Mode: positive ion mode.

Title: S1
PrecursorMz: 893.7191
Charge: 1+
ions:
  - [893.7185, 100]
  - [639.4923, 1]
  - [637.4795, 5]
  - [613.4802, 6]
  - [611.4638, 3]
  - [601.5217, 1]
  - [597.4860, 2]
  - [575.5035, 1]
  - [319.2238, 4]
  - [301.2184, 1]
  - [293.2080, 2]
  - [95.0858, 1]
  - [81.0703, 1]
Ion formula probably C55H98NaO7+. RT 837 s. Energy setting: 25.

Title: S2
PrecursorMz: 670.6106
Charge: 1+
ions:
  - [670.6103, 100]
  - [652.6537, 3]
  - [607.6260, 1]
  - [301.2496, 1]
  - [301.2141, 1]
Ion formula C42H81NNaO3+; adduct and structure open. This ion alone may not settle the call. Estimated probability 0.98. RT 824 s. Energy setting: 25.

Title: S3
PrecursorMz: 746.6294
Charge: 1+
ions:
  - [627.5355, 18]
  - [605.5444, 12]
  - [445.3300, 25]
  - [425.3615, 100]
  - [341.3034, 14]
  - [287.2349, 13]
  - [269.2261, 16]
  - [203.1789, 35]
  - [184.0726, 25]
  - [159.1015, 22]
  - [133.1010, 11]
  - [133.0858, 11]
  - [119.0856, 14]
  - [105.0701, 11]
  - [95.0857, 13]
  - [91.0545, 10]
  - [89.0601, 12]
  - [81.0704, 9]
Ion formula probably C46H84NO6+. RT 831 s. Energy setting: 25.

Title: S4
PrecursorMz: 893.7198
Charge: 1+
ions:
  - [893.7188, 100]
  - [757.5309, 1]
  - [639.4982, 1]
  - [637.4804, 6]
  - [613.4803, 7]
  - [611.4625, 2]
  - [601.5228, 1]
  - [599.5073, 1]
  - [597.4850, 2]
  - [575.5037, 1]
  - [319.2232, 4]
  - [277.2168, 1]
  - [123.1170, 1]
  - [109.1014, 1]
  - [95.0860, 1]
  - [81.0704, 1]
Ion formula probably C55H98NaO7+. RT 830 s. Energy setting: 25.

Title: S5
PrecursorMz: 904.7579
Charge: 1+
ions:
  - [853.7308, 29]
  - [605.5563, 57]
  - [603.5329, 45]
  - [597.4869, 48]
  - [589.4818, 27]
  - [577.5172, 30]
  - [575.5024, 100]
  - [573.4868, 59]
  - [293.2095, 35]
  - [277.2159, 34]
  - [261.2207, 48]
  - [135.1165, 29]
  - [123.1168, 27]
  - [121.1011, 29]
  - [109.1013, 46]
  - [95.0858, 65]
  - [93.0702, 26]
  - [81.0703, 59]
Ion formula probably C55H102NO8+. RT 824 s. Energy setting: 25.

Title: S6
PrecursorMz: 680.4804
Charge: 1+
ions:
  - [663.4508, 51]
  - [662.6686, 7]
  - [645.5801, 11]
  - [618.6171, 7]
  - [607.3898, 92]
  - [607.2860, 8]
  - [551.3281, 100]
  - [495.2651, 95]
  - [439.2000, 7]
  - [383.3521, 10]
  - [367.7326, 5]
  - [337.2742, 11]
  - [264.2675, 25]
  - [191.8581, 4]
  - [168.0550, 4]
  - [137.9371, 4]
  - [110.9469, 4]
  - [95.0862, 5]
[M+NH4]+ of C42H63O4P; probably Tris(2,4-di-tert-butylphenyl)phosphate, CC(C)(C)c1ccc(OP(=O)(Oc2ccc(C(C)(C)C)cc2C(C)(C)C)Oc2ccc(C(C)(C)C)cc2C(C)(C)C)c(C(C)(C)C)c1 or a near isomer. Estimated probability 0.74. RT 825 s. Energy setting: 25.
Chance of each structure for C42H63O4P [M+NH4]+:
- Tris(2,4-di-tert-butylphenyl)phosphate, CC(C)(C)c1ccc(OP(=O)(Oc2ccc(C(C)(C)C)cc2C(C)(C)C)Oc2ccc(C(C)(C)C)cc2C(C)(C)C)c(C(C)(C)C)c1 (0.35)
- tris(3,5-ditert-butylphenyl) phosphate, CC(C)(C)c1cc(OP(=O)(Oc2cc(C(C)(C)C)cc(C(C)(C)C)c2)Oc2cc(C(C)(C)C)cc(C(C)(C)C)c2)cc(C(C)(C)C)c1 (0.04)
- none of these (0.61)

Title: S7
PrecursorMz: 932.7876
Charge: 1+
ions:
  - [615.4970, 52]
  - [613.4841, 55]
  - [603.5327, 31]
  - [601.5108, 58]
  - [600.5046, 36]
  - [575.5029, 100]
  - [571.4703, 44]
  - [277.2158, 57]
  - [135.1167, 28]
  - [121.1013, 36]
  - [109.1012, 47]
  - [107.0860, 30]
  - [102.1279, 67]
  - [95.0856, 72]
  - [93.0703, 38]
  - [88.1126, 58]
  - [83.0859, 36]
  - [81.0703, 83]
Low-mass fragments fit 102.1279 C6H16N+, 95.0856 C7H11+, 81.0703 C6H9+. RT 824 s. Energy setting: 25.

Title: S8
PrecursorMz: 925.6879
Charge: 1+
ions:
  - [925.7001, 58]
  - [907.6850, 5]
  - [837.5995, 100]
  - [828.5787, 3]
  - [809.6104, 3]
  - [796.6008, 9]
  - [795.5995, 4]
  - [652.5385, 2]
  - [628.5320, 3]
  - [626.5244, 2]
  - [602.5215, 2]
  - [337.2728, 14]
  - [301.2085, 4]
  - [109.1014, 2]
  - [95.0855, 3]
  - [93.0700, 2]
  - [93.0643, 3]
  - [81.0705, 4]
Ion formula probably C55H98KO8+. RT 827 s. Energy setting: 25.

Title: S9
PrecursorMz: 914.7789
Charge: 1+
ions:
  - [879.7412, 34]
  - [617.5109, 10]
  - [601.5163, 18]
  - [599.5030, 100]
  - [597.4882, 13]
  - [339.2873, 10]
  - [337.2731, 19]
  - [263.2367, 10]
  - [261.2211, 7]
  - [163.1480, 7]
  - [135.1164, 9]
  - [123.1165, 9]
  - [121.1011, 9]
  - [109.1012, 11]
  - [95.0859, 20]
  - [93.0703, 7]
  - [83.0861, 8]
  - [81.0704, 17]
Ion C57H104NO7+, likely [M+NH4]+ of C57H100O7; structure open. Likely class: Glycerolipids. Estimated probability 0.91. RT 822 s. Energy setting: 25.

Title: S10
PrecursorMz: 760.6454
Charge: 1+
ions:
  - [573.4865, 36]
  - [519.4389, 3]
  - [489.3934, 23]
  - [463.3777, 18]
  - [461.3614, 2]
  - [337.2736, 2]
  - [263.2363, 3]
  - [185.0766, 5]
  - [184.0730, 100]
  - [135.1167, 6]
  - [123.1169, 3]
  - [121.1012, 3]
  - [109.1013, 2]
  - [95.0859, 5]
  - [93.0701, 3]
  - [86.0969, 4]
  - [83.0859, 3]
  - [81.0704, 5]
Low-mass fragments fit 135.1167 C10H15+, 95.0859 C7H11+. The spectrum may be mixed. RT 837 s. Energy setting: 25.

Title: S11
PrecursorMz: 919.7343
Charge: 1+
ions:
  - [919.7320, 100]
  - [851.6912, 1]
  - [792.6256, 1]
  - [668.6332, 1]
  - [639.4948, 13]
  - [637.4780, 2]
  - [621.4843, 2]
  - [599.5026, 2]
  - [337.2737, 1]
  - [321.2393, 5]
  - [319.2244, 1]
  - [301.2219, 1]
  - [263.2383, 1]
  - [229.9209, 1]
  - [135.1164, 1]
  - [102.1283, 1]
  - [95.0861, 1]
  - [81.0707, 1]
Low-mass fragments fit 102.1283 C6H16N+, 95.0861 C7H11+, 81.0707 C6H9+. RT 824 s. Energy setting: 25.

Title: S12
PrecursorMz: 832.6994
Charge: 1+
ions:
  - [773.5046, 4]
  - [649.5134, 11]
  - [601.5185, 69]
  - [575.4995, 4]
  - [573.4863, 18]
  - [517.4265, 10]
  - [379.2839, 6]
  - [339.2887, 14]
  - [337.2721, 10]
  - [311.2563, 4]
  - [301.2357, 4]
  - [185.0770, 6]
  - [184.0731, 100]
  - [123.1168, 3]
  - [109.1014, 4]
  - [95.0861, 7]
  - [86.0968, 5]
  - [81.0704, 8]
Low-mass fragments fit 95.0861 C7H11+, 81.0704 C6H9+. RT 831 s. Energy setting: 25.

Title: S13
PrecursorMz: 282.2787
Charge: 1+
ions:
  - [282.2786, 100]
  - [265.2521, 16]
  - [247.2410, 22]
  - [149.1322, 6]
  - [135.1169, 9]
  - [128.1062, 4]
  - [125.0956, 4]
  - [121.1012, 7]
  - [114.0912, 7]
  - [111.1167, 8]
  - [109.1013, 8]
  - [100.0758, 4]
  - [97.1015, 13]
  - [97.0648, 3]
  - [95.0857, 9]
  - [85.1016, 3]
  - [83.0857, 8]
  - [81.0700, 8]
Mass differences fit NH3 to 265.2521. Ion formula C18H36NO+; adduct and structure open. Estimated probability 1.00. RT 834 s. Energy setting: 25.

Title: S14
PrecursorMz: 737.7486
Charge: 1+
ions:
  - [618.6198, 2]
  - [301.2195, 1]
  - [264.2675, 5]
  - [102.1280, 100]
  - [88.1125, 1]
Low-mass fragments fit 102.1280 C6H16N+. Formula candidates: C47H97N2O3+, score 0.83. Top candidate: [M+H]+ of C47H96N2O3. RT 835 s. Energy setting: 25.

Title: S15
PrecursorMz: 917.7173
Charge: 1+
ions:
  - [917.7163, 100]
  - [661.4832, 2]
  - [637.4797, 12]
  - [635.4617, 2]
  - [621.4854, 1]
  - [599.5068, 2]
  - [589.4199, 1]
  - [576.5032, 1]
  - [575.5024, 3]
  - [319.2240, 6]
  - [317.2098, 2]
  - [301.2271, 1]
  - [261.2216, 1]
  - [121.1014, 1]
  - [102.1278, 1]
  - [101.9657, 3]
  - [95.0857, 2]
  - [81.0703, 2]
Low-mass fragments fit 121.1014 C9H13+, 95.0857 C7H11+, 81.0703 C6H9+. The spectrum may be mixed. RT 834 s. Energy setting: 25.

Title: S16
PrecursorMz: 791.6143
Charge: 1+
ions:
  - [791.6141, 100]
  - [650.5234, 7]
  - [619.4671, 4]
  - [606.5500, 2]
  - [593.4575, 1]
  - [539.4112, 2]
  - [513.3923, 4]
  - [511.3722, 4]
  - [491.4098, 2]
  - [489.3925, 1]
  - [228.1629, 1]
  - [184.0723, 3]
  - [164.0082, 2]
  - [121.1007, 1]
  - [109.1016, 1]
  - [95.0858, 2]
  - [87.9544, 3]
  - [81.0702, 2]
Low-mass fragments fit 121.1007 C9H13+, 95.0858 C7H11+, 81.0702 C6H9+. RT 835 s. Energy setting: 25.

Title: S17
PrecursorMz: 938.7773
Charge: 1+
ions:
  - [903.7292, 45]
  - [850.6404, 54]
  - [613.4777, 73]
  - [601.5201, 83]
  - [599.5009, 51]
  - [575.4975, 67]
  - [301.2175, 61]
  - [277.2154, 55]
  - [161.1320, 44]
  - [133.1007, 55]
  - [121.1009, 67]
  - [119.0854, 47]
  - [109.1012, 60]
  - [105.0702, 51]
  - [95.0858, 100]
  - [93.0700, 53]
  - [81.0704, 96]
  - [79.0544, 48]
Low-mass fragments fit 121.1009 C9H13+, 95.0858 C7H11+, 81.0704 C6H9+. RT 827 s. Energy setting: 25.

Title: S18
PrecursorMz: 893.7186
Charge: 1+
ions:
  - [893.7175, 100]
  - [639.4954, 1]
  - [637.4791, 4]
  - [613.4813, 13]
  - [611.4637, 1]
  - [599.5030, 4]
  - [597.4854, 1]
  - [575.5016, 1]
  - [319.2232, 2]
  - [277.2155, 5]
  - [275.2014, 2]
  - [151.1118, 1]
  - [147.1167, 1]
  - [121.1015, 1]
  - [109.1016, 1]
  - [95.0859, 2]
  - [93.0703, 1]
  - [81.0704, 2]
Ion formula probably C55H98NaO7+. RT 821 s. Energy setting: 25.

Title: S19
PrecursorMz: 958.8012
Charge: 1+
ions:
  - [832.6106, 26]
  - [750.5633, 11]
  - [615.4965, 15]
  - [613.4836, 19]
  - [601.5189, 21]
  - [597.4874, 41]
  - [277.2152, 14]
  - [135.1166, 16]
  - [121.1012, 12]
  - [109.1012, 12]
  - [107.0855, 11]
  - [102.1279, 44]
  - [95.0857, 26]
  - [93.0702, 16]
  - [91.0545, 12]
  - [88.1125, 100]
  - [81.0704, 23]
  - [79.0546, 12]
Low-mass fragments fit 102.1279 C6H16N+, 95.0857 C7H11+, 88.1125 C5H14N+. RT 829 s. Energy setting: 25.

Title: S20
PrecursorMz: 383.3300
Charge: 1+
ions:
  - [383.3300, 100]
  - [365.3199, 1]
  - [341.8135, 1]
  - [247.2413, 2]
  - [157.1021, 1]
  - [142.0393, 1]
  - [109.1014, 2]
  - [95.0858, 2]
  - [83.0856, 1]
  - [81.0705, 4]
Mass differences fit H2O to 365.3199. Ion C27H43O+, likely [M+H]+ of C27H42O; structure open. Estimated probability 0.80. RT 827 s. Energy setting: 25.
Chance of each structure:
- 3,5-cholestadien-7-one, CC(C)CCCC(C)C1CCC2C3C(=O)C=C4C=CCCC4(C)C3CCC12C as [M+H]+ (0.51)
- CC(C)CCCC(C)C1CCC2C3=CC=C4CC(=O)CCC4(C)C3CCC21C as [M+H]+ (0.13)
- 7-Oxocholesterol, CC(C)CCCC(C)C1CCC2C3C(=O)C=C4CC(O)CCC4(C)C3CCC12C as [M+H-H2O]+ (0.04)
- CC(C)CCCC(C)C1CCC2C3C(C=O)=C4C=CCCC4(C)C3CCC12C as [M+H]+ (0.04)
- none of these (0.28)

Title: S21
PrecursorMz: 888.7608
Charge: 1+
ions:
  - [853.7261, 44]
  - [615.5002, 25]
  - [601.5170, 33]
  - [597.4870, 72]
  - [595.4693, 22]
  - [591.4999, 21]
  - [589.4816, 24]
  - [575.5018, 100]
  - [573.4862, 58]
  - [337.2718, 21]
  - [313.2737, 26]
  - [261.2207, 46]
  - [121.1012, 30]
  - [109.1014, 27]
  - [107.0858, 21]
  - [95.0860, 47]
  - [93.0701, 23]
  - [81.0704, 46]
Mass differences fit H2O + NH3 to 853.7261. Ion formula C55H102NO7+; adduct and structure open. Likely class: Glycerolipids. Estimated probability 0.96. RT 833 s. Energy setting: 25.

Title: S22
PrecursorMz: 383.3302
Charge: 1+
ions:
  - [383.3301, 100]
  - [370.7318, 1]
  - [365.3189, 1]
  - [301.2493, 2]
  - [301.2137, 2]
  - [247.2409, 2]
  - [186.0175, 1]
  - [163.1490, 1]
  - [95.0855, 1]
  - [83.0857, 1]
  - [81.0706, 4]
Ion formula C27H43O+; adduct and structure open. RT 835 s. Energy setting: 25.

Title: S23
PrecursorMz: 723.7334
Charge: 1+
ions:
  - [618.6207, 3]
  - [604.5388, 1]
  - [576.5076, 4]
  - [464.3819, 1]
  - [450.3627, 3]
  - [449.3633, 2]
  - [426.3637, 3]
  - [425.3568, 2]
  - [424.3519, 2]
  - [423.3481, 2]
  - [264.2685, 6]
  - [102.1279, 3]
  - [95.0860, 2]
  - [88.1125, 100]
Low-mass fragments fit 88.1125 C5H14N+. Formula candidates: C46H95N2O3+, score 0.81. Top candidate: [M+H]+ of C46H94N2O3. RT 835 s. Energy setting: 25.

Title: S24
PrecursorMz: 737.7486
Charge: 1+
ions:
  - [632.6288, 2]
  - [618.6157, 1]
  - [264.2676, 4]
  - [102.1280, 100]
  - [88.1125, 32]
Low-mass fragments fit 102.1280 C6H16N+, 88.1125 C5H14N+. Formula candidates: C47H97N2O3+, score 0.84. Top candidate: [M+H]+ of C47H96N2O3. RT 820 s. Energy setting: 25.

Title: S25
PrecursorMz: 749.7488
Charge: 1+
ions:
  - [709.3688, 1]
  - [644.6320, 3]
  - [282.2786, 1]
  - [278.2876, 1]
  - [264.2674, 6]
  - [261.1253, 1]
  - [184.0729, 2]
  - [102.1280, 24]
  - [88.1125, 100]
Low-mass fragments fit 102.1280 C6H16N+, 88.1125 C5H14N+. Formula candidates: C48H97N2O3+, score 0.49. RT 826 s. Energy setting: 25.

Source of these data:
Source: Mus musculus
MS platform: Thermo Q Exactive Plus Orbitrap
Method: positive mode, reversed phase C18
Treatment: 24 h fasting, no NAC
Genotype: wild type
Material: liver
Sample: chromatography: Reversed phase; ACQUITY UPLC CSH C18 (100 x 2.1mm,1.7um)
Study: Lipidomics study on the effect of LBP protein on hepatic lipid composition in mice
